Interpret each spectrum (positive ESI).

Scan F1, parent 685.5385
strong (>30%): 685.5372 [precursor]
medium (5-30%): 381.2977 [C21H42NaO4+] 382.3030 403.2825 603.5323 625.5184 [C39H70NaO4+]
weak (<5%): 97.1013 [C7H13+] 121.1008 [C9H13+] 135.1127 265.2549 [C18H33O+] 341.3023 342.3131 384.3258 386.3393 404.2854 604.5421 605.5561 626.5279
Tentative composition C41H74NaO6+. Eluted at 11.0 min.

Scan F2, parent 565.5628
strong (>30%): 282.2790 [C18H36NO+] 310.3122 [C20H40NO+]
medium (5-30%): 281.2954 [C18H37N2+] 283.2815 299.3021 300.3076 309.3254 [C20H41N2+] 311.3149 327.3352 [C20H43N2O+] 328.3393 565.5594
weak (<5%): 310.2690
Tentatively N-[2-(hexadecanoylamino)ethyl]octadecanamide, CCCCCCCCCCCCCCCCCC(=O)NCCNC(=O)CCCCCCCCCCCCCCC or a related isomer (C36H72N2O2, [M+H]+). (p = 0.52). Eluted at 9.0 min.
Structure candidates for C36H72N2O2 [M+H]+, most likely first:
- N-[2-(hexadecanoylamino)ethyl]octadecanamide, CCCCCCCCCCCCCCCCCC(=O)NCCNC(=O)CCCCCCCCCCCCCCC 52%
- not listed 48%

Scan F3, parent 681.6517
strong (>30%): 381.3847 [C24H49N2O+] 382.3879 645.6309 [C42H81N2O2+]
medium (5-30%): 100.1137 364.3565 [C24H46NO+] 365.3598 646.6319 647.6291 663.6368 [C42H83N2O3+]
weak (<5%): 184.0718 383.3881 627.6273 664.6420 681.6535 [precursor]
Tentatively CCCCCCC(O)CCCCCCCCCCC(=O)NCCCCCCNC(=O)CCCCCCCCCCC(O)CCCCCC or a related isomer (C42H84N2O4, [M+H]+). Class: Fatty Acyls. (p = 0.51). Eluted at 9.7 min.
Structure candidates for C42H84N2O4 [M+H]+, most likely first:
- CCCCCCC(O)CCCCCCCCCCC(=O)NCCCCCCNC(=O)CCCCCCCCCCC(O)CCCCCC 51%
- CCCCCCCCC(O)CCCCCCCCC(=O)NCCCCCCNC(=O)CCCCCCCCC(O)CCCCCCCC 4%
- not listed 45%

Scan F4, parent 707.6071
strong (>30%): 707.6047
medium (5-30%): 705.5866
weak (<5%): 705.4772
Tentative composition C44H84ClN2S+. This scan alone may not settle the call. Eluted at 11.1 min.

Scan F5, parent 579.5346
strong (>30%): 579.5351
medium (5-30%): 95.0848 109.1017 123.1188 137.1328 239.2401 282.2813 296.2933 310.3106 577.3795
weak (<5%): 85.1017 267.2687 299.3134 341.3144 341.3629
Tentative composition C37H71O4+. Eluted at 10.9 min.

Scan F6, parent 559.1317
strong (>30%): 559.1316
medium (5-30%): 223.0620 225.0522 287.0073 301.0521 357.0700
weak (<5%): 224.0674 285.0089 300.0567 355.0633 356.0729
Reads as siloxane background ion. This scan alone may not settle the call. (p = 0.93). Eluted at 9.0 min.

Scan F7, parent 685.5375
strong (>30%): 685.5366 [precursor]
medium (5-30%): 247.2388 265.2527 [C18H33O+] 342.3079 381.2993 403.2831 603.5307 [C37H72NaO4+] 604.5366 619.5300 620.5269 625.5181 [C39H70NaO4+]
weak (<5%): 341.3059 [C21H41O3+] 404.2849
Tentative composition C41H74NaO6+. Eluted at 10.9 min.

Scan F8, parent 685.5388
strong (>30%): 685.5340 [precursor]
medium (5-30%): 381.3018 [C23H41O4+] 382.3027 403.2831 603.5331 619.5306 620.5358 625.5172 [C39H70NaO4+] 626.5203
weak (<5%): 95.0838 265.2507 [C16H34NaO+] 604.5424
Tentative composition C41H74NaO6+. Eluted at 10.9 min.

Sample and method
Mass spectrometer: maXis
Run type: blank
Method: C18 UHPLC, positive mode, maXis Impact
Dataset: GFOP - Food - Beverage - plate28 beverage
